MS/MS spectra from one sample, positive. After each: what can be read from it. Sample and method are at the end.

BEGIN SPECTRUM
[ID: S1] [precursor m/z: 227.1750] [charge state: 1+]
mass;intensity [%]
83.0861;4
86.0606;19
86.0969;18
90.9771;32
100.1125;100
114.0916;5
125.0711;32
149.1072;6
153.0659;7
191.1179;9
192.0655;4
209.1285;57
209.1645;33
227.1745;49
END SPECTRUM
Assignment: Ion C12H23N2O2+, likely [M+H]+ of C12H22N2O2; structure open. (p = 0.75). Retention time: 2.6 min.
Possible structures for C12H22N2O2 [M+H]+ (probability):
  0.25 1,8-diazacyclotetradecane-2,7-dione, O=C1CCCCC(=O)NCCCCCCN1
  0.75 not listed

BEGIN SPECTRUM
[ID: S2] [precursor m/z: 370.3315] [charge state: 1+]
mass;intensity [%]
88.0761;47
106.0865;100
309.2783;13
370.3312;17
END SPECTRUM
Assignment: Probably FA 18:1 amide of diethanolamine, C22H43NO3, as [M+H]+. (p = 0.77). Retention time: 7.1 min.

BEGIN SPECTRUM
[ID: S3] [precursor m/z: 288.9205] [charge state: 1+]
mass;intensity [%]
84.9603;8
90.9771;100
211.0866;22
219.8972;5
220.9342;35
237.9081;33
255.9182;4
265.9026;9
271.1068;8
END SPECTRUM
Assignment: Likely inorganic or metal-containing ion. (p = 0.80). Retention time: 2.5 min.

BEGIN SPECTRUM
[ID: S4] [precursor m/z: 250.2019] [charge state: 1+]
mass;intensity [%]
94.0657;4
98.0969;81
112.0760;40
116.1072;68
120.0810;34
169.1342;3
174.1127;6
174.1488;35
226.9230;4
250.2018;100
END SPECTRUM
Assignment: Ion formula probably C12H28NO4+. (p = 0.53). Retention time: 1.3 min.

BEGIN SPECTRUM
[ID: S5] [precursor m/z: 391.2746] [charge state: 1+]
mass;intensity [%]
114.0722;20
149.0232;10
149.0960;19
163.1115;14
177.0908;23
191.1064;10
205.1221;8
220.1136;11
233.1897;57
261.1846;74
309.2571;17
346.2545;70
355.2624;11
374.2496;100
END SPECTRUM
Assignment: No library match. Formula: undetermined. Neutral losses: NH3 to 374.2496, CH3NO to 346.2545. Low-mass fragments fit 149.0960 C10H13O+. Retention time: 6.4 min.

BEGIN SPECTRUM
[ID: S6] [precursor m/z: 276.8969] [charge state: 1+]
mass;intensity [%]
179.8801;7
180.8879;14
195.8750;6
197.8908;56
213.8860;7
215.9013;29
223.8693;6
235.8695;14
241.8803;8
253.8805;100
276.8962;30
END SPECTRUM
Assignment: Likely inorganic or metal-containing ion. (p = 0.80). Retention time: 0.4 min.

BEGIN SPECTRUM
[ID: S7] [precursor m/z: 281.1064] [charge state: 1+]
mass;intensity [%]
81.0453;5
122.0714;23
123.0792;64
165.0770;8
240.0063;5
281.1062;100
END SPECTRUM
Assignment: [M+H]+ of C12H16N4O2S; best candidate, uncertain: Cc1ncc(Cn2c(C)c(CCO)sc2=O)c(N)n1. (p = 0.65). Retention time: 1.2 min.
Possible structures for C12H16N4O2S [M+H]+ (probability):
  0.65 Cc1ncc(Cn2c(C)c(CCO)sc2=O)c(N)n1
  0.35 not listed

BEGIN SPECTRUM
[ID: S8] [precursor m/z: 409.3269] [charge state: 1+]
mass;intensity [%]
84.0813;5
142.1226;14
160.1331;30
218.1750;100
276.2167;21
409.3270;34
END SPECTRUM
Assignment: Ion C20H45N2O6+, likely [M+H]+ of C20H44N2O6; structure open. (p = 0.83). Retention time: 1.3 min.
Possible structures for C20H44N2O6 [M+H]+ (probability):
  0.10 CC(O)COC(C)CN(CCN(CC(C)O)CC(C)OCC(C)O)CC(C)O (in silico)
  0.90 not listed

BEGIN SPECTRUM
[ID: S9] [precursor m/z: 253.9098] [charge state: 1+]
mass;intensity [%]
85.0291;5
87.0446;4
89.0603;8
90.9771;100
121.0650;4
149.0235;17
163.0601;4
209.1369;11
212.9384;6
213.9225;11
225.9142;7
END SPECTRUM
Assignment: Likely inorganic or metal-containing ion. (p = 0.80). Retention time: 0.7 min.

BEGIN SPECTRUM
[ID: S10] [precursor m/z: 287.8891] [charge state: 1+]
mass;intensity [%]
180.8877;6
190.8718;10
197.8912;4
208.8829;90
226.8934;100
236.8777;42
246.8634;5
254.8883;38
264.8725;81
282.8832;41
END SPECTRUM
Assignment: Likely inorganic or metal-containing ion. (p = 0.80). Retention time: 0.2 min.

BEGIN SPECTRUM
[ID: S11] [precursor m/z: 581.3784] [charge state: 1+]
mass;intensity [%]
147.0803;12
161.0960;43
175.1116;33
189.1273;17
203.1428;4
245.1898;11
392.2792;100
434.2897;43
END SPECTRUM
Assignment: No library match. Candidate ion formulas, none certain: C31H53N2O8+ 0.22. Retention time: 4.3 min.

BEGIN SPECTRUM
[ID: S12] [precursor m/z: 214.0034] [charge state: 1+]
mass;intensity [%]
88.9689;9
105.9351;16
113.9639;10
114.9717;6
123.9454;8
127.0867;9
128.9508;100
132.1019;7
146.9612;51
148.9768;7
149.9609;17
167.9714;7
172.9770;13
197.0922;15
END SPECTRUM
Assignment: Likely inorganic or metal-containing ion. (p = 0.80). Retention time: 1.0 min.

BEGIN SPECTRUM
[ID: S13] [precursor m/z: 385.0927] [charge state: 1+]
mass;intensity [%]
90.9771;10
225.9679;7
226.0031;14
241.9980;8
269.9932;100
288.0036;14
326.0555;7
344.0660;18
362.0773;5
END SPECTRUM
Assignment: Reads as iron adduct ion (FeC16H25O7+). (p = 0.58). Retention time: 2.9 min.

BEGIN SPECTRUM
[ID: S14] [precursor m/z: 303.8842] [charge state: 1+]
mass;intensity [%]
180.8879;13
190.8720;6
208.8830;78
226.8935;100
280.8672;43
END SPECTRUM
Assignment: Likely inorganic or metal-containing ion. (p = 0.80). Retention time: 0.4 min.

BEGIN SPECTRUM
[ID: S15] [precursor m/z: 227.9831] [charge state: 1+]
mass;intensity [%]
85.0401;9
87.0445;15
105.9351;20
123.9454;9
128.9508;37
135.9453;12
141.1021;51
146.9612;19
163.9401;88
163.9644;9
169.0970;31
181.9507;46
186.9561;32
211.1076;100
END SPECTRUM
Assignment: Likely inorganic or metal-containing ion. (p = 0.80). Retention time: 2.0 min.

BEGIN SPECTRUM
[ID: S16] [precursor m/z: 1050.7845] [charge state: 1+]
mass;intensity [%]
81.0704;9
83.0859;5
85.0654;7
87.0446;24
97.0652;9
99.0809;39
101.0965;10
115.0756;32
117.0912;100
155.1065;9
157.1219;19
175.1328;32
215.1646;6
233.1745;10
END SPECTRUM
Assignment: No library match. Formula: undetermined. Low-mass fragments fit 155.1065 C9H15O2+, 117.0912 C6H13O2+, 115.0756 C6H11O2+, 101.0965 C6H13O+, 99.0809 C6H11O+, 97.0652 C6H9O+, 87.0446 C4H7O2+, 81.0704 C6H9+. Retention time: 7.0 min.

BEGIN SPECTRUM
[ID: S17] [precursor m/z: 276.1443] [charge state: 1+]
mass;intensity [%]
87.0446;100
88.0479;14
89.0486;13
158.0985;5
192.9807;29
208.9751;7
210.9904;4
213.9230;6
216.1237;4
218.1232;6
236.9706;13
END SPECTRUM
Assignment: Ion formula probably C12H22NO6+. Likely class: Carboxylic acids and derivatives. (p = 0.84). Retention time: 1.0 min.

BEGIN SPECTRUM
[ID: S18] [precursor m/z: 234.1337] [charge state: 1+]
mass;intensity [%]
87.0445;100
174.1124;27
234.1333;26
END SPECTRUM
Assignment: [M+H]+ of C10H19NO5; best candidate, uncertain: 2-[2-acetyloxyethyl(2-hydroxyethyl)amino]ethyl acetate, CC(=O)OCCN(CCO)CCOC(C)=O. Likely class: Carboxylic acids and derivatives. (p = 0.64). Retention time: 0.6 min.
Possible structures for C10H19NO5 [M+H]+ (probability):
  0.64 2-[2-acetyloxyethyl(2-hydroxyethyl)amino]ethyl acetate, CC(=O)OCCN(CCO)CCOC(C)=O
  0.36 not listed

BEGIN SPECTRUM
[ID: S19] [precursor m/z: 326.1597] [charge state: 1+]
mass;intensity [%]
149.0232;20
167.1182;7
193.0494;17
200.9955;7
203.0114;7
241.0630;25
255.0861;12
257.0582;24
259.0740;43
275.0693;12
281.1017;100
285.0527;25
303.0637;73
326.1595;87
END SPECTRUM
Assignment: Ion formula probably C16H24NO6+. A better scan would help confirm this. Retention time: 2.9 min.

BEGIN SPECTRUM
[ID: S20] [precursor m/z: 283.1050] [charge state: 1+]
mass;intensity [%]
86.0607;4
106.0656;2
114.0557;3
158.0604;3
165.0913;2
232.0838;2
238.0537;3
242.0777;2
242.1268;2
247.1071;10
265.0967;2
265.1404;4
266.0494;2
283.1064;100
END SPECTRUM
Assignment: Ion formula probably C14H16N2NaO3+. Another ion of the same compound would help confirm this. (p = 0.61). Retention time: 3.3 min.

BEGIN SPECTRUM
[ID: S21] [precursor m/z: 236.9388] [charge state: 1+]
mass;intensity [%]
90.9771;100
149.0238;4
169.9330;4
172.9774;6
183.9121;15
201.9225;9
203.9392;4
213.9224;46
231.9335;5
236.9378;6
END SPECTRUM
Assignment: Likely inorganic or metal-containing ion. (p = 0.80). Retention time: 0.4 min.

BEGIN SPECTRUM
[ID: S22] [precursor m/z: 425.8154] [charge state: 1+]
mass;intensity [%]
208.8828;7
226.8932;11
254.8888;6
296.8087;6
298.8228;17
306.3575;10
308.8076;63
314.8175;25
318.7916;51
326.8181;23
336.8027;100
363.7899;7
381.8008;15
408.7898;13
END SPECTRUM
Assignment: Likely inorganic or metal-containing ion. (p = 0.80). Retention time: 0.3 min.

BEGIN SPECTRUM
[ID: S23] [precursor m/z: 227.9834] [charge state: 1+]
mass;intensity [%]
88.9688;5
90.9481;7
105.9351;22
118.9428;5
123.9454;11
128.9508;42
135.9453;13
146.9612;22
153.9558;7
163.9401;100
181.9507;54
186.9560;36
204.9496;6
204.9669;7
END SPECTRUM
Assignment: Likely inorganic or metal-containing ion. (p = 0.80). Retention time: 0.3 min.

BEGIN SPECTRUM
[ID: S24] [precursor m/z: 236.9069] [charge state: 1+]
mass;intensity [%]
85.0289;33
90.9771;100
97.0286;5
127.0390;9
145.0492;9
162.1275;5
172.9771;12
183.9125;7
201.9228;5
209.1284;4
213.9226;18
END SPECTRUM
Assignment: Likely inorganic or metal-containing ion. (p = 0.80). Retention time: 2.1 min.

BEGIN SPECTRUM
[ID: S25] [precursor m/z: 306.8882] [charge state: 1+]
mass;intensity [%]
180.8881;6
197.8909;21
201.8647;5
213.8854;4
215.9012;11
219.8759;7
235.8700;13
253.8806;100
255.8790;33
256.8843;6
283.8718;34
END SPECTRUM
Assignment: Likely inorganic or metal-containing ion. (p = 0.80). Retention time: 0.3 min.

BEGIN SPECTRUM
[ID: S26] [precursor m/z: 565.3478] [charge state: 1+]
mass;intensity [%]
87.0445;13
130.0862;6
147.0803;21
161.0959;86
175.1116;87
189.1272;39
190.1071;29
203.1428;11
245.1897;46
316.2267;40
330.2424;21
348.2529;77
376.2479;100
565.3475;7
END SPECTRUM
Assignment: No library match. Candidate ion formulas, none certain: C30H49N2O8+ 0.57. Low-mass fragments fit 130.0862 C6H12NO2+, 87.0445 C4H7O2+. Retention time: 6.7 min.

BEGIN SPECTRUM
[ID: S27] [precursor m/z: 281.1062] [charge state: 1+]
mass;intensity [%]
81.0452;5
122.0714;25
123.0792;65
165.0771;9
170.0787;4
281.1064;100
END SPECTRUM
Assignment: Ion formula probably C12H17N4O2S+. (p = 0.58). Retention time: 0.8 min.
Possible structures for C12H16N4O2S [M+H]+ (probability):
  0.44 Cc1ncc(Cn2c(C)c(CCO)sc2=O)c(N)n1
  0.56 not listed

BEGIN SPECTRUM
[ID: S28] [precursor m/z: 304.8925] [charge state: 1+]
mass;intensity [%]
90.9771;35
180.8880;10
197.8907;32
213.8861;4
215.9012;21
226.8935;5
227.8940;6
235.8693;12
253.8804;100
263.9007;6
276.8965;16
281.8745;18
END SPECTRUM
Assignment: Likely inorganic or metal-containing ion. (p = 0.80). Retention time: 0.6 min.

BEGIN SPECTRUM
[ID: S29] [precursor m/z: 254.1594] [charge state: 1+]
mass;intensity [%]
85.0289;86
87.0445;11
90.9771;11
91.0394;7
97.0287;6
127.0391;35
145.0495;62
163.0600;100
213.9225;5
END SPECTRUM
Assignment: Ion C10H24NO6+, likely [M+NH4]+ of C10H20O6; structure open. Some main peaks are unassigned, so the spectrum may be mixed. Retention time: 3.0 min.

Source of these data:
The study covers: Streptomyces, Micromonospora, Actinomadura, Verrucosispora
Acquired on: Q Exactive
Sample: medium: medium A1; extract: ethyl acetate; material: bacterial culture crude extract; method: Q Exactive, C18, positive mode; time: 7 days; strain: PTE-005
Title: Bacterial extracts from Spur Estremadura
